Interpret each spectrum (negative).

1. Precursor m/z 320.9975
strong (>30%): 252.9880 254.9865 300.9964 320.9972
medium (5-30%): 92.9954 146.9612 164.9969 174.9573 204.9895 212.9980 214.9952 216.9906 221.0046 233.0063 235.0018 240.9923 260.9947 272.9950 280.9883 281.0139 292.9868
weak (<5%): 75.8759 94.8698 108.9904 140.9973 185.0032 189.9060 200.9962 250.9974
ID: Reads as metal adduct ion. Confidence 0.78. The spectrum may be mixed. Observed at 405 s. Collision energy 40.

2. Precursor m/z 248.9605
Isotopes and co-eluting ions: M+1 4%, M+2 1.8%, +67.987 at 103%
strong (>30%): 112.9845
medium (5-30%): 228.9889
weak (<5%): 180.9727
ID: Likely salt cluster ion: C4O4F6Na-. Confidence 0.97. Observed at 403 s. Collision energy 40.

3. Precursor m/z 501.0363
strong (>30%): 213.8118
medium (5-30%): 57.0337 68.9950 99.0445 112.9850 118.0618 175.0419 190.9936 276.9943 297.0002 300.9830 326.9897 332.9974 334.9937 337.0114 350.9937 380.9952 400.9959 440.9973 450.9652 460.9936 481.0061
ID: No confident match or formula. The spectrum may be mixed. Observed at 405 s. Collision energy 40.

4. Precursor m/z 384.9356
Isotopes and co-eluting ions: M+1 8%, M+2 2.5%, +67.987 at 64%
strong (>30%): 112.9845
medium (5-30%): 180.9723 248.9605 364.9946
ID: Likely salt cluster ion: C6O6F9Na2-. Confidence 0.96. Observed at 404 s. Collision energy 40.

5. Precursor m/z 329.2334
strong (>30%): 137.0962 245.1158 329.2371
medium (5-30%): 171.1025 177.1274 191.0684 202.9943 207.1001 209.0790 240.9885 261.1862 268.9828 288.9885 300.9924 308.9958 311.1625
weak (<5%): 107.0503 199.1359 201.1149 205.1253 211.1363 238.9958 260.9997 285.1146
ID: Tentative composition C18H33O5-. The spectrum may be mixed. Observed at 402 s. Collision energy 40.

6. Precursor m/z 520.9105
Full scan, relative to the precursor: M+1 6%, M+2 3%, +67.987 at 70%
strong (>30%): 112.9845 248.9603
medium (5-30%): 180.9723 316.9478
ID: Reads as inorganic or metal-containing ion. Confidence 0.80. Observed at 402 s. Collision energy 40.

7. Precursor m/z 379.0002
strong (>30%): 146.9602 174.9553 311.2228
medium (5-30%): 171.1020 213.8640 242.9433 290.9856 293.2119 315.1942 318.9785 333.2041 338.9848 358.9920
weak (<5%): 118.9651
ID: Reads as inorganic or metal-containing ion. Confidence 0.80. The spectrum may be mixed. Observed at 403 s. Collision energy 40.

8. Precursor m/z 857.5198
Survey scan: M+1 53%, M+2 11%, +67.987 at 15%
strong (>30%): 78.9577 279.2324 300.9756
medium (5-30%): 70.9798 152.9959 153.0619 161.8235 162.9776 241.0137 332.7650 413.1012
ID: Tentative composition C45H78O13P-. A better scan would help confirm this. Observed at 405 s. Collision energy 40.

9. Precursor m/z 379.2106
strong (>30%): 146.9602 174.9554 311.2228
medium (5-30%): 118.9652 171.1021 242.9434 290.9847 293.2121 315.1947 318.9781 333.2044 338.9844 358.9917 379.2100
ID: Ion formula C19H32NaO6-; adduct and structure open. This ion alone may not settle the call. Much of the strong signal is not assigned to this ion. The spectrum may be mixed. Observed at 403 s. Collision energy 40.

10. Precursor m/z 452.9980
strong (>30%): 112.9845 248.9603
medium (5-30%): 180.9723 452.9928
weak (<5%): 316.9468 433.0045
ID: Reads as inorganic or metal-containing ion. Confidence 0.80. The spectrum may be mixed. Observed at 403 s. Collision energy 40.

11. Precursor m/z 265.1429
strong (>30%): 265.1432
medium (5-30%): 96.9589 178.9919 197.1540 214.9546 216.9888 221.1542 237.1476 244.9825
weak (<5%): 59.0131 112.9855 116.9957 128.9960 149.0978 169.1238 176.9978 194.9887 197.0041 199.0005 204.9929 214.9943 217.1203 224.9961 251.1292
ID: Tentative composition C15H21O4-. The spectrum may be mixed. Observed at 405 s. Collision energy 40.

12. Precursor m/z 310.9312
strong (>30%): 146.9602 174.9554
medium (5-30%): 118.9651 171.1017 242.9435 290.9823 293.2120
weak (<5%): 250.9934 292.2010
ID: Reads as inorganic or metal-containing ion. A better scan would help confirm this. Confidence 0.78. The spectrum may be mixed. Observed at 407 s. Collision energy 40.

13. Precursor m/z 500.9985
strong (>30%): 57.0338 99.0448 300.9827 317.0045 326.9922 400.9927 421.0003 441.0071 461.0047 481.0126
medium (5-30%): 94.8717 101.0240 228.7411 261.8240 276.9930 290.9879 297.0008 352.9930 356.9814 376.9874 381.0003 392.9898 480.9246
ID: Unassigned. The spectrum may be mixed. Observed at 405 s. Collision energy 40.

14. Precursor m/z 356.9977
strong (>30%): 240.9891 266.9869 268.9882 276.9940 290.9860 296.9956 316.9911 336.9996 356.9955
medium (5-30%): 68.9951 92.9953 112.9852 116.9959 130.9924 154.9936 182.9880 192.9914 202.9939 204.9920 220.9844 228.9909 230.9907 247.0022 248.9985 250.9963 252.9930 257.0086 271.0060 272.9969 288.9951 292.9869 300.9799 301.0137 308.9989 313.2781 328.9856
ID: Reads as metal adduct ion. Confidence 0.60. The spectrum may be mixed. Observed at 404 s. Collision energy 40.

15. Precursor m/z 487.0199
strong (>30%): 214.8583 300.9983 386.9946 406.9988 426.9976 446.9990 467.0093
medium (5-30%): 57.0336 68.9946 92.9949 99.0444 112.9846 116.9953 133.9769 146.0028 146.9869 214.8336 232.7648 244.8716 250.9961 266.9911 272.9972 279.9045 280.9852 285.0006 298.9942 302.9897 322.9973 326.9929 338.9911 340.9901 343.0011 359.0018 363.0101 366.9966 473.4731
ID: Neutral losses: HF to 467.0093. The spectrum may be mixed. Observed at 403 s. Collision energy 40.

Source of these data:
Organism: Triticum aestivum
Mass spectrometer: Thermo Q Exactive HF-X Orbitrap
Study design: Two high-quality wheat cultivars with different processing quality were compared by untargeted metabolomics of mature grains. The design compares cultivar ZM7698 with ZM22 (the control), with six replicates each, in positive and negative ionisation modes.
Method: negative polarity, C18
Strain: Zhengmai 7698
Extract: 80% methanol
Material: grain
Sample metadata: sample source: wheat grains
Project: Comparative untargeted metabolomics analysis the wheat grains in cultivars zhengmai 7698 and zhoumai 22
